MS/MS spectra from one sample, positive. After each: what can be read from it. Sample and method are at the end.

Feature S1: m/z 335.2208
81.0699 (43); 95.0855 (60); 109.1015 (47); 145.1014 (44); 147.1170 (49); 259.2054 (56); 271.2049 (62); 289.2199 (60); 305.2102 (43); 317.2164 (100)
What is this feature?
Neutral losses: CH2O to 305.2102, CH2O2 + H2O to 271.2049. Small ions: 147.1170 C11H15+, 145.1014 C11H13+, 109.1015 C8H13+, 95.0855 C7H11+, 81.0699 C6H9+. No confident formula. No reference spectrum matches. Elutes at 3.6 min.

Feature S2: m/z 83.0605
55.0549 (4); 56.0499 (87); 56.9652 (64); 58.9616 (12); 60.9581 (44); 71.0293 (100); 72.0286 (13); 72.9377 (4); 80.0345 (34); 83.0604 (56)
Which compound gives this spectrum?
The ion is C4H7N2+. A better scan would help confirm this. Some main peaks are unassigned, so the spectrum may be mixed. Elutes at 3.6 min.

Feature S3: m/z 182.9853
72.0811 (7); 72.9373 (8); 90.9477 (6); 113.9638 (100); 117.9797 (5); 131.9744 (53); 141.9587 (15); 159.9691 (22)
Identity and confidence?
Reads as inorganic or metal-containing ion. Elutes at 3.6 min.

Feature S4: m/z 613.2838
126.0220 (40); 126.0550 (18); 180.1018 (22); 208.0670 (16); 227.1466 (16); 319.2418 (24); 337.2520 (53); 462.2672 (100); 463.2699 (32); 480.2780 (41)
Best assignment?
[M+NH4]+ of C26H45NO10S2; a weak lead is 3-Sulfocholyltaurine, CC(CCC(=O)NCCS(=O)(=O)O)C1CCC2C3C(O)CC4CC(OS(=O)(=O)O)CCC4(C)C3CC(O)C12C or something close to it. Class: Steroids and steroid derivatives. Elutes at 3.6 min.
Peak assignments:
- 126.0220 C2H8NO3S+
- 126.0550 C6H8NO2+
- 180.1018 C10H14NO2+
- 208.0670 C10H12N2OS+•
- 227.1466 C13H23OS+
- 480.2780 C22H42NO10+
Possible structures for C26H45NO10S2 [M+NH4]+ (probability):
- 3-Sulfocholyltaurine, CC(CCC(=O)NCCS(=O)(=O)O)C1CCC2C3C(O)CC4CC(OS(=O)(=O)O)CCC4(C)C3CC(O)C12C: 0.13
- CC(CCC(=O)NCCS(=O)(=O)O)C1CCC2C3C(OS(=O)(=O)O)CC4CC(O)CCC4(C)C3CC(O)C12C: 0.06
- CC(CCC(=O)NCCS(=O)(=O)O)C1CCC2C3C(OS(=O)(=O)O)C(O)C4CC(O)CCC4(C)C3CCC12C: 0.04
- not listed: 0.77

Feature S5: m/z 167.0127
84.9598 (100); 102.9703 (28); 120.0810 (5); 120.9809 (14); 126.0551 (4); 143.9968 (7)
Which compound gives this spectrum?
Likely calcium adduct ion: CaC5H7N2O2+. Elutes at 3.7 min.

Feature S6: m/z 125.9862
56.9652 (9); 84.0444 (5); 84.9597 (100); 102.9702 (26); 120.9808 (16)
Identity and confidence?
Likely calcium adduct ion: CaC3H4NO2+. Elutes at 3.8 min.

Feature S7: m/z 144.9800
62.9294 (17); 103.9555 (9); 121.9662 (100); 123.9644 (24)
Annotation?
Reads as inorganic or metal-containing ion. Elutes at 3.8 min.

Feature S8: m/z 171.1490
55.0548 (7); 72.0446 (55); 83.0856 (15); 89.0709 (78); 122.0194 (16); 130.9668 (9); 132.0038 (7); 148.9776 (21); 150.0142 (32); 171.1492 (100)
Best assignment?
[M+H]+ of C9H18N2O; best candidate, uncertain: 3-Cyclohexyl-1,1-dimethylurea, CN(C)C(=O)NC1CCCCC1. Class: Organic carbonic acids and derivatives. Elutes at 3.9 min.
Peak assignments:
- 55.0548 C4H7+
- 72.0446 C3H6NO+
- 83.0856 C6H11+
- 89.0709 C3H9N2O+
- 171.1492 C9H19N2O+ (precursor)
Possible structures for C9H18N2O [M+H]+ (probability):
- 3-Cyclohexyl-1,1-dimethylurea, CN(C)C(=O)NC1CCCCC1: 0.62
- not listed: 0.38

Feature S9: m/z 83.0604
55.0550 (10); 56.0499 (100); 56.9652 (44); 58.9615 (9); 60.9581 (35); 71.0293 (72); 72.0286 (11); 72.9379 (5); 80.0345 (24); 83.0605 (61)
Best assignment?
The ion is C4H7N2+. A better scan would help confirm this. Some main peaks are unassigned, so the spectrum may be mixed. Elutes at 3.9 min.

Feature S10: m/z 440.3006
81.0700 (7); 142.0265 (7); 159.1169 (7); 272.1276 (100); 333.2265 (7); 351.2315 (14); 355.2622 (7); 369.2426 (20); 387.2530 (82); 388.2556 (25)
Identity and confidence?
Ion C24H42NO6+, likely [M+NH4]+ of C24H38O6; structure open. Elutes at 4.0 min.

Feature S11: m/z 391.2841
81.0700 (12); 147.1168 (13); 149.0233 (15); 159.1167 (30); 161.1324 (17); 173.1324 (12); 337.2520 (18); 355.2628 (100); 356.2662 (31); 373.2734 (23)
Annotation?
[M+H-H2O]+ of C24H40O5; probably cholic acid, CC(CCC(=O)O)C1CCC2C3C(O)CC4CC(O)CCC4(C)C3CC(O)C12C or a near isomer. Class: Steroids and steroid derivatives. Elutes at 4.0 min.
Peak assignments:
- 81.0700 C6H9+
- 147.1168 C11H15+
- 149.0233 C8H5O3+
- 159.1167 C12H15+
- 161.1324 C12H17+
- 173.1324 C13H17+
- 337.2520 C24H33O+
- 355.2628 C24H35O2+
- 373.2734 C24H37O3+
Possible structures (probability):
- cholic acid, CC(CCC(=O)O)C1CCC2C3C(O)CC4CC(O)CCC4(C)C3CC(O)C12C as [M+H-H2O]+: 0.35
- CC(CCC(=O)O)C1CCC2C3CCC4CC(O)CCC4(C)C34OC4CC12C as [M+H]+: 0.04
- 3beta-Hydroxy-11-oxo-5beta-cholan-24-oic Acid, CC(CCC(=O)O)C1CCC2C3CCC4CC(O)CCC4(C)C3C(=O)CC12C as [M+H]+: 0.04
- CC(CCC(=O)O)C1CCC2C3C(O)CC4CC(O)CCC4(C)C3C(O)CC12C as [M+H-H2O]+: 0.04
- 3alpha,12alpha,15alpha-Trihydroxy-5beta-cholan-24-oic Acid, CC(CCC(=O)O)C1CC(O)C2C3CCC4CC(O)CCC4(C)C3CC(O)C12C as [M+H-H2O]+: 0.04
- not listed: 0.49

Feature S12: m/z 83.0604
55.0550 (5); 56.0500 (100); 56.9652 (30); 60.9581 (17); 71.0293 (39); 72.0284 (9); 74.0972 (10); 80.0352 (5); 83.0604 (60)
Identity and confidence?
[M+H]+ of C4H6N2; best candidate, uncertain: Fomepizole, Cc1cn[nH]c1. Class: Azoles. Elutes at 4.1 min.
Peak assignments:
- 56.0500 C3H6N+
- 83.0604 C4H7N2+ (precursor)
Possible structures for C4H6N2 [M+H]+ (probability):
- Fomepizole, Cc1cn[nH]c1: 0.67
- 4-methylimidazole, Cc1cnc[nH]1: 0.07
- not listed: 0.26

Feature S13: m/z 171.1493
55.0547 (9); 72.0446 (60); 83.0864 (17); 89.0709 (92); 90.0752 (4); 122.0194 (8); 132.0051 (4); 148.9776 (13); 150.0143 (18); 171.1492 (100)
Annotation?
[M+H]+ of C9H18N2O; best candidate, uncertain: 3-Cyclohexyl-1,1-dimethylurea, CN(C)C(=O)NC1CCCCC1. Class: Organic carbonic acids and derivatives. Elutes at 4.1 min.
Peak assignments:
- 55.0547 C4H7+
- 72.0446 C3H6NO+
- 83.0864 C6H11+
- 89.0709 C3H9N2O+
- 171.1492 C9H19N2O+ (precursor)
Possible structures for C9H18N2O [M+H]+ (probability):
- 3-Cyclohexyl-1,1-dimethylurea, CN(C)C(=O)NC1CCCCC1: 0.63
- not listed: 0.37

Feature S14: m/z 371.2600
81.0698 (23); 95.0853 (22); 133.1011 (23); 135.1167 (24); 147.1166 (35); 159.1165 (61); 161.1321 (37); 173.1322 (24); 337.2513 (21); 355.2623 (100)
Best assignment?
The ion is C24H35O3+. Class: Steroids and steroid derivatives. Elutes at 4.1 min.
Peak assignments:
- 81.0698 C6H9+
- 95.0853 C7H11+
- 133.1011 C10H13+
- 135.1167 C10H15+
- 147.1166 C11H15+
- 159.1165 C12H15+
- 161.1321 C12H17+
- 173.1322 C13H17+
Possible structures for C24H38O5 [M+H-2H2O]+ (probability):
- CC(CCC(=O)O)C1CCC2C3C(O)C(=O)C4CC(O)CCC4(C)C3CCC12C: 0.10
- not listed: 0.90

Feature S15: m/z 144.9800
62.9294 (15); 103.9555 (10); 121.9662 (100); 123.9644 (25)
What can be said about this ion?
Reads as inorganic or metal-containing ion. Elutes at 4.2 min.

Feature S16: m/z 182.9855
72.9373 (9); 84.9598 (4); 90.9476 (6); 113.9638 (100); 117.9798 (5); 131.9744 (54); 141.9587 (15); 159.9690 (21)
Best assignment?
Reads as inorganic or metal-containing ion. Elutes at 4.2 min.

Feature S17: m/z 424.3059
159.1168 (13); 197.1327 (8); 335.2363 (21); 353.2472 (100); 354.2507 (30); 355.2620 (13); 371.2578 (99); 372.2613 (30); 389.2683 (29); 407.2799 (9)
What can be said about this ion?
[M+NH4]+ of C24H38O5; probably 3-Dehydrocholic acid, CC(CCC(=O)O)C1CCC2C3C(O)CC4CC(=O)CCC4(C)C3CC(O)C12C or a near isomer. Class: Steroids and steroid derivatives. Elutes at 4.2 min.
Peak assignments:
- 159.1168 C12H15+
- 197.1327 C15H17+
- 335.2363 C24H31O+
- 353.2472 C24H33O2+
- 371.2578 C24H35O3+
- 389.2683 C24H37O4+
- 407.2799 C24H39O5+
Possible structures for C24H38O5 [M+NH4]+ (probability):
- 3-Dehydrocholic acid, CC(CCC(=O)O)C1CCC2C3C(O)CC4CC(=O)CCC4(C)C3CC(O)C12C: 0.38
- not listed: 0.62

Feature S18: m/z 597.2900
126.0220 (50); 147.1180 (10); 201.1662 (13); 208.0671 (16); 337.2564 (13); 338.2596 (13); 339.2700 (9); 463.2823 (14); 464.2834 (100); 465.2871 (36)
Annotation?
[M+NH4]+ of C26H45NO9S2; probably Taurochenodeoxycholic acid 3-sulfate, CC(CCC(=O)NCCS(=O)(=O)O)C1CCC2C3C(O)CC4CC(OS(=O)(=O)O)CCC4(C)C3CCC12C or a near isomer. Class: Steroids and steroid derivatives. A better scan would help confirm this. Elutes at 4.3 min.
Peak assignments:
- 126.0220 C2H8NO3S+
- 201.1662 C12H25S+
- 208.0671 C10H12N2OS+•
- 337.2564 C21H37OS+
- 338.2596 C24H34O+•
- 464.2834 C22H42NO9+
Possible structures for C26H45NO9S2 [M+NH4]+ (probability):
- Taurochenodeoxycholic acid 3-sulfate, CC(CCC(=O)NCCS(=O)(=O)O)C1CCC2C3C(O)CC4CC(OS(=O)(=O)O)CCC4(C)C3CCC12C: 0.31
- Taurochenodeoxycholic acid 7-sulfate, CC(CCC(=O)NCCS(=O)(=O)O)C1CCC2C3C(OS(=O)(=O)O)CC4CC(O)CCC4(C)C3CCC12C: 0.10
- taurodeoxycholic acid 3-sulfate, CC(CCC(=O)NCCS(=O)(=O)O)C1CCC2C3CCC4CC(OS(=O)(=O)O)CCC4(C)C3CC(O)C12C: 0.07
- not listed: 0.52

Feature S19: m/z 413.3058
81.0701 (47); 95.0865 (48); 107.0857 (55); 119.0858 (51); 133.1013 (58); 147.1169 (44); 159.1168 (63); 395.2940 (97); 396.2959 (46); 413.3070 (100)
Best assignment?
The ion is C27H41O3+. Elutes at 4.3 min.

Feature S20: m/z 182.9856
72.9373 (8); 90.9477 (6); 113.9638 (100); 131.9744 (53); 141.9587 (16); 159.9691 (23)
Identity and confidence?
Reads as inorganic or metal-containing ion. Elutes at 4.4 min.

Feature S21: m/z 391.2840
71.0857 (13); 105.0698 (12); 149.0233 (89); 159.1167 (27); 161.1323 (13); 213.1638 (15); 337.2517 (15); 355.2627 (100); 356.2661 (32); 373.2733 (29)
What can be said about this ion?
[M+H-H2O]+ of C24H40O5; a weak lead is cholic acid, CC(CCC(=O)O)C1CCC2C3C(O)CC4CC(O)CCC4(C)C3CC(O)C12C or something close to it. Class: Steroids and steroid derivatives. Elutes at 4.5 min.
Peak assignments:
- 71.0857 C5H11+
- 105.0698 C8H9+
- 149.0233 C8H5O3+
- 159.1167 C12H15+
- 161.1323 C12H17+
- 213.1638 C16H21+
- 337.2517 C24H33O+
- 355.2627 C24H35O2+
- 373.2733 C24H37O3+
Possible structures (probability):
- 3alpha,12beta-Dihydroxy-5beta-chol-9(11)-en-24-oic Acid, CC(CCC(=O)O)C1CCC2C3CCC4CC(O)CCC4(C)C3=CC(O)C12C as [M+H]+: 0.14
- 3beta-Hydroxy-11-oxo-5beta-cholan-24-oic Acid, CC(CCC(=O)O)C1CCC2C3CCC4CC(O)CCC4(C)C3C(=O)CC12C as [M+H]+: 0.04
- CC(CCC(=O)O)C1CCC2C3C(O)CC4CC(O)CCC4(C)C3C(O)CC12C as [M+H-H2O]+: 0.04
- cholic acid, CC(CCC(=O)O)C1CCC2C3C(O)CC4CC(O)CCC4(C)C3CC(O)C12C as [M+H-H2O]+: 0.03
- not listed: 0.75

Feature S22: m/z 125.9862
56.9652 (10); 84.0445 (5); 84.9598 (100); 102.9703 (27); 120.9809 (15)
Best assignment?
Likely calcium adduct ion: CaC3H4NO2+. Elutes at 4.5 min.

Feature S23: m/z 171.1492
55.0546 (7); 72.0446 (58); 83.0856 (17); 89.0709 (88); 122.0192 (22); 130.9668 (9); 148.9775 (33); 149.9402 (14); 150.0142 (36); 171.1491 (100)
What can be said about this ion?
[M+H]+ of C9H18N2O; best candidate, uncertain: 3-Cyclohexyl-1,1-dimethylurea, CN(C)C(=O)NC1CCCCC1. Elutes at 4.5 min.
Peak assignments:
- 55.0546 C4H7+
- 72.0446 C3H6NO+
- 83.0856 C6H11+
- 89.0709 C3H9N2O+
- 171.1491 C9H19N2O+ (precursor)
Possible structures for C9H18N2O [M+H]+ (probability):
- 3-Cyclohexyl-1,1-dimethylurea, CN(C)C(=O)NC1CCCCC1: 0.62
- not listed: 0.38

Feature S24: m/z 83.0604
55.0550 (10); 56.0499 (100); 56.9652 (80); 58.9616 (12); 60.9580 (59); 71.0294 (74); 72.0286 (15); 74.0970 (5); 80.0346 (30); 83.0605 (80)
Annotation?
The ion is C4H7N2+. A better scan would help confirm this. Some main peaks are unassigned, so the spectrum may be mixed. Elutes at 4.5 min.

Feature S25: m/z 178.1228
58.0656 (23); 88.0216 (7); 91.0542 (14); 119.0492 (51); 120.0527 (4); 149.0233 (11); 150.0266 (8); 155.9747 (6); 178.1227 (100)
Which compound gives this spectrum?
Ion C11H16NO+, likely [M]+ of C11H16NO; structure open. A better scan would help confirm this. Elutes at 4.5 min.
Peak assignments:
- 58.0656 C3H8N+
- 91.0542 C7H7+
- 119.0492 C8H7O+
- 178.1227 C11H16NO+ (precursor)
Possible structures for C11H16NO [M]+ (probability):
- (2-formylphenyl)methyl-trimethylazanium, C[N+](C)(C)Cc1ccccc1C=O: 0.29
- (3-formylphenyl)methyl-trimethylazanium, C[N+](C)(C)Cc1cccc(C=O)c1: 0.23
- trimethyl(phenacyl)azanium, C[N+](C)(C)CC(=O)c1ccccc1: 0.08
- not listed: 0.40

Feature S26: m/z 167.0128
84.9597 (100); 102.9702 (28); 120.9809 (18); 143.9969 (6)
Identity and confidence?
Reads as inorganic or metal-containing ion. Elutes at 4.5 min.

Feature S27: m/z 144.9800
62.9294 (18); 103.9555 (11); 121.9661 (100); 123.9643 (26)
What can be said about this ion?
Reads as inorganic or metal-containing ion. Elutes at 4.6 min.

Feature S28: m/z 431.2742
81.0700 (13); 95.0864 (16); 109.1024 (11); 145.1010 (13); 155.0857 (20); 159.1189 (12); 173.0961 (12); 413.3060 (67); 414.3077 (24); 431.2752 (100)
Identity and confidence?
Ion formula probably C24H40NaO5+. A better scan would help confirm this. Elutes at 4.6 min.

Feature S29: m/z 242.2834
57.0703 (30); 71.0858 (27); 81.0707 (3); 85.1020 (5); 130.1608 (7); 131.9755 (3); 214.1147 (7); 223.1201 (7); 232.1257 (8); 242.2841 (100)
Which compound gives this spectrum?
The ion is C16H36N+. A better scan would help confirm this. Elutes at 4.7 min.
Peak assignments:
- 57.0703 C4H9+
- 71.0858 C5H11+
- 85.1020 C6H13+
- 242.2841 C16H36N+ (precursor)

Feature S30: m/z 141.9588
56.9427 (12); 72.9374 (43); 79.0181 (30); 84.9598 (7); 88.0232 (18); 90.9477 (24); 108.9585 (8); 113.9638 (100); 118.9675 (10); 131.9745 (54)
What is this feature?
Reads as inorganic or metal-containing ion. Elutes at 4.7 min.

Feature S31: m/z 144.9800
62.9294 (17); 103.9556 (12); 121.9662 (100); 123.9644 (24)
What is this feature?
Reads as inorganic or metal-containing ion. Elutes at 4.7 min.

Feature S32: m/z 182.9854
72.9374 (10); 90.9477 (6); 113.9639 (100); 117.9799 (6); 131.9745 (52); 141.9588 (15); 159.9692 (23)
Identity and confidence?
Reads as inorganic or metal-containing ion. Elutes at 4.8 min.

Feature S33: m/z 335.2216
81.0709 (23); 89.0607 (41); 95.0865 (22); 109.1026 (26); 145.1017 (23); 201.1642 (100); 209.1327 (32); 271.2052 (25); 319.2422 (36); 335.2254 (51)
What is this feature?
Neutral losses: CH2O2 + H2O to 271.2052. Small ions: 145.1017 C11H13+, 89.0607 C4H9O2+. No confident formula. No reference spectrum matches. Elutes at 4.8 min.

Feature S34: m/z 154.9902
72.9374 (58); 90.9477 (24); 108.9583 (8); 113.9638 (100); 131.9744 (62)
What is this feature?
Reads as inorganic or metal-containing ion. Elutes at 4.8 min.

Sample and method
Organism or sample type: Mus musculus
Instrument: Q Exactive
Study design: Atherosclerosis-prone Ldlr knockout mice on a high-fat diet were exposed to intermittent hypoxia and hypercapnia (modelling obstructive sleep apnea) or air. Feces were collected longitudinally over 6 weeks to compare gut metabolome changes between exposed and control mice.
Medium: high-fat diet
Method: RPLC positive mode Q Exactive
Time: age 13.5 weeks
Genotype: Ldlr knockout
Treatment: intermittent hypoxia and hypercapnia
Health: obstructive sleep apnea model
Material: feces
Project: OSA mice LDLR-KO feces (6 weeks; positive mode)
